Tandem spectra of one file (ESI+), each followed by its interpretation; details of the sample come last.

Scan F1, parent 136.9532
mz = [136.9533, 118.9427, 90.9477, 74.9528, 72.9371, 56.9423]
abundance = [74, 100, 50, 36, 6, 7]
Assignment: Reads as inorganic or metal-containing ion.

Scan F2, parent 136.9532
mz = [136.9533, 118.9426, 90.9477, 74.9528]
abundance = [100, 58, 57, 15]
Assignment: Probably not a sample metabolite as such: iron adduct ion, FeCH5O4+. This scan alone may not settle the call.

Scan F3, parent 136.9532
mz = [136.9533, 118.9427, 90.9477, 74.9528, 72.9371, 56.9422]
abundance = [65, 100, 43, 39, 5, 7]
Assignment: Reads as inorganic or metal-containing ion.

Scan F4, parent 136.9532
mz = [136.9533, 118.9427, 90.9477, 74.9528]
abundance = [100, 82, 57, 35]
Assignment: Probably not a sample metabolite as such: iron adduct ion, FeCH5O4+.

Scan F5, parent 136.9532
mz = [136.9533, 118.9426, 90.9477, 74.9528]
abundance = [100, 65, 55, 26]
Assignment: Probably not a sample metabolite as such: iron adduct ion, FeCH5O4+. This scan alone may not settle the call.

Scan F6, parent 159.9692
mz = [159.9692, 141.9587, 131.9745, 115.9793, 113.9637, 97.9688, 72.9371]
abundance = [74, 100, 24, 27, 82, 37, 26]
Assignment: Reads as inorganic or metal-containing ion.

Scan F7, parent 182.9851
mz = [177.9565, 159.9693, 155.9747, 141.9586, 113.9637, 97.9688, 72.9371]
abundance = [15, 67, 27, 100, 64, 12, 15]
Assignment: Reads as inorganic or metal-containing ion.

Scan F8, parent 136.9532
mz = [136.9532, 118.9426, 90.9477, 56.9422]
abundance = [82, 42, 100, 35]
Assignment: Probably not a sample metabolite as such: iron adduct ion, FeCH5O4+. This scan alone may not settle the call.

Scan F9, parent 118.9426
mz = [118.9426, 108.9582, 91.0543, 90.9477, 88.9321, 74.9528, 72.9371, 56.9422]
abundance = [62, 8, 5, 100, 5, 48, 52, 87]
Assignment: Reads as inorganic or metal-containing ion.

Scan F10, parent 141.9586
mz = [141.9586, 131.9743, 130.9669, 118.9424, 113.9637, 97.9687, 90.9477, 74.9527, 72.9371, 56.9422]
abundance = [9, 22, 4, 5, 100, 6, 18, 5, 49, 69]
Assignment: Reads as inorganic or metal-containing ion.

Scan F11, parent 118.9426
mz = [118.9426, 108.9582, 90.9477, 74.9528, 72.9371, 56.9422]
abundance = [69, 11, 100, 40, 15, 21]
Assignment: Reads as inorganic or metal-containing ion.

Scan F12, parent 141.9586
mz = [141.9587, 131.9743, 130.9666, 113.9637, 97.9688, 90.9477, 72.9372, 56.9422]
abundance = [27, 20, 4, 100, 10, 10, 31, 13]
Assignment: Reads as inorganic or metal-containing ion.

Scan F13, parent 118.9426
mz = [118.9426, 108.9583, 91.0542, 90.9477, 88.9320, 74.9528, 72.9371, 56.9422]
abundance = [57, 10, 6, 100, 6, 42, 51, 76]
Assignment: Reads as inorganic or metal-containing ion.

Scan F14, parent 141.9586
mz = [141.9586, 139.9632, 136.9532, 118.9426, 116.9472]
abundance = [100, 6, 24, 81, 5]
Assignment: Reads as inorganic or metal-containing ion.

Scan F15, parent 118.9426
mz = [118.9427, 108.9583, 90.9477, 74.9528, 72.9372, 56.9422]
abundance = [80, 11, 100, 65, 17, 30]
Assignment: Reads as inorganic or metal-containing ion.

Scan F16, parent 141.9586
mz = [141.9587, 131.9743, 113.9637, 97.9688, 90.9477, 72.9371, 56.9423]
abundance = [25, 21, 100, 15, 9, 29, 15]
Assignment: Reads as inorganic or metal-containing ion.

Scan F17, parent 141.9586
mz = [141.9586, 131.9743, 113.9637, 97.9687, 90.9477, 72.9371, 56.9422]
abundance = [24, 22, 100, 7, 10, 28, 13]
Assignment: Reads as inorganic or metal-containing ion.

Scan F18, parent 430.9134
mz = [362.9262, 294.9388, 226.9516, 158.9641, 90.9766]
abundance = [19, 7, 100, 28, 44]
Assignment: Reads as inorganic or metal-containing ion.

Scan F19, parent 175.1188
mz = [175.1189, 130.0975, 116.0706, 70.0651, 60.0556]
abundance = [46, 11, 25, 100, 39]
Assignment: Mass differences fit CH3NO to 130.0975. Tentatively Arginine, NC(N)=NCCCC(N)C(=O)O (C6H14N4O2, [M+H]+). Class: Carboxylic acids and derivatives.
Chance of each structure for C6H14N4O2 [M+H]+: Arginine, NC(N)=NCCCC(N)C(=O)O, p=68% | none of these, p=32%

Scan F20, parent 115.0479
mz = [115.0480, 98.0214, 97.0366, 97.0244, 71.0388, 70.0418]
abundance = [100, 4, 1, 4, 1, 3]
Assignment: Mass differences fit NH3 to 98.0214, H2O to 97.0366. Formula: undetermined. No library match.

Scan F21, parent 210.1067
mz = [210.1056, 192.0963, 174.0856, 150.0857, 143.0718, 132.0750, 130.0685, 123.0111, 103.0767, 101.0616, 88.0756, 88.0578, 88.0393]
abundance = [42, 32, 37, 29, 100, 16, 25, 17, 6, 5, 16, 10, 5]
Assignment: Mass differences fit H2O to 192.0963, 2 H2O to 174.0856, C2H4O2 to 150.0857. Formula: undetermined. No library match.

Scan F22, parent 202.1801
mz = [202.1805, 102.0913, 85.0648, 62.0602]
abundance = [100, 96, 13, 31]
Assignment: [M+H]+ of C11H23NO2, probably 4-Hydroxy-1-(2-hydroxyethyl)-2,2,6,6-tetramethylpiperidine, CC1(C)CC(O)CC(C)(C)N1CCO.
Chance of each structure for C11H23NO2 [M+H]+: 4-Hydroxy-1-(2-hydroxyethyl)-2,2,6,6-tetramethylpiperidine, CC1(C)CC(O)CC(C)(C)N1CCO, p=78% | 1-(2-hydroxyethyl)-2,2,5,6-tetramethylpiperidin-4-ol, CC1C(O)CC(C)(C)N(CCO)C1C, p=4% | 1-(2-hydroxyethyl)-2,2,5,5-tetramethylpiperidin-4-ol, CC1(C)CN(CCO)C(C)(C)CC1O, p=4% | none of these, p=14%

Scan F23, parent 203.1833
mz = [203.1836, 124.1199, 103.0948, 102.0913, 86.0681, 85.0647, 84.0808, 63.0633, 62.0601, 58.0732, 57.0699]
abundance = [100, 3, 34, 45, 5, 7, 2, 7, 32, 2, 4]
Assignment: Composition C11H24NO2+; not identified further. What was isolated is the M+1 isotope of that ion.

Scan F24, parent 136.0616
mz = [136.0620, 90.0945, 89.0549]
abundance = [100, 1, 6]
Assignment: Composition C5H6N5+; not identified further. This scan alone may not settle the call.

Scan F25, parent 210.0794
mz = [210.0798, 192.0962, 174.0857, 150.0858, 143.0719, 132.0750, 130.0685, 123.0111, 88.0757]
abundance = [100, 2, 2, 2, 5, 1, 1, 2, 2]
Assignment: Fragments: 123.0111 C3H7O3S+, 88.0757 C4H10NO+. Composition C7H16NO4S+; not identified further.
